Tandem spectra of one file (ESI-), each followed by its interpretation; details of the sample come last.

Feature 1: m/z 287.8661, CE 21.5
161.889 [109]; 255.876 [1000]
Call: Reads as inorganic or metal-containing ion. This scan alone may not settle the call. RT = 30.6 min

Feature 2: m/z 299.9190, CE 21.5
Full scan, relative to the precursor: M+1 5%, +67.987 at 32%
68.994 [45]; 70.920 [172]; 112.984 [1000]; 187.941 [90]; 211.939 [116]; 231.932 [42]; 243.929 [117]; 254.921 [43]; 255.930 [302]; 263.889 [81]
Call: Reads as inorganic or metal-containing ion. RT = 30.6 min

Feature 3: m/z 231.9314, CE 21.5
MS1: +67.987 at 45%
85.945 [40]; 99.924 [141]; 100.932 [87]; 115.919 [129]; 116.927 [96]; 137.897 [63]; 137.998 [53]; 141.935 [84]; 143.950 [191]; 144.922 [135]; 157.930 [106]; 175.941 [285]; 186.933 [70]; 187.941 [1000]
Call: Reads as inorganic or metal-containing ion. RT = 30.6 min

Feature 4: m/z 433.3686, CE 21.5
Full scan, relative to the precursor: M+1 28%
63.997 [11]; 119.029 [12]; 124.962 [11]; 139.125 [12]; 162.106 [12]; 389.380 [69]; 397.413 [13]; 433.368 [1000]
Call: Ion formula C28H49O3-; adduct and structure open. RT = 30.6 min

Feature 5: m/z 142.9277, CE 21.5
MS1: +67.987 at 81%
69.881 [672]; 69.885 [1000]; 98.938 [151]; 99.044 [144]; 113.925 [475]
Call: Reads as inorganic or metal-containing ion. RT = 30.6 min

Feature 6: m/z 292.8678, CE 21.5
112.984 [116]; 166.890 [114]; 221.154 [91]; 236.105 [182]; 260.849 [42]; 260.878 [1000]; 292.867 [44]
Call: Reads as inorganic or metal-containing ion. RT = 30.6 min

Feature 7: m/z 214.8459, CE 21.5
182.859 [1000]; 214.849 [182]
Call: Reads as inorganic or metal-containing ion. This scan alone may not settle the call. The spectrum may be mixed. RT = 30.6 min

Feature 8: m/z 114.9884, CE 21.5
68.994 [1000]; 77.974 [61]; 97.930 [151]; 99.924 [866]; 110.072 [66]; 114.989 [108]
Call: Reads as inorganic or metal-containing ion. This scan alone may not settle the call. The spectrum may be mixed. RT = 30.6 min

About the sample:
Organism: Solanum lycopersicum
Acquired on: Thermo Q Exactive Plus Orbitrap
Study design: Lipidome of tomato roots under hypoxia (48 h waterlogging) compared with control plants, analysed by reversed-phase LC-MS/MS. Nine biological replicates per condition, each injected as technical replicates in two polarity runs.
Treatment: hypoxia (48 h waterlogging)
Extract: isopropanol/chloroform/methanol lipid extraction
Strain: Moneymaker
Method: C30 reversed phase, negative mode
Material: roots
Project: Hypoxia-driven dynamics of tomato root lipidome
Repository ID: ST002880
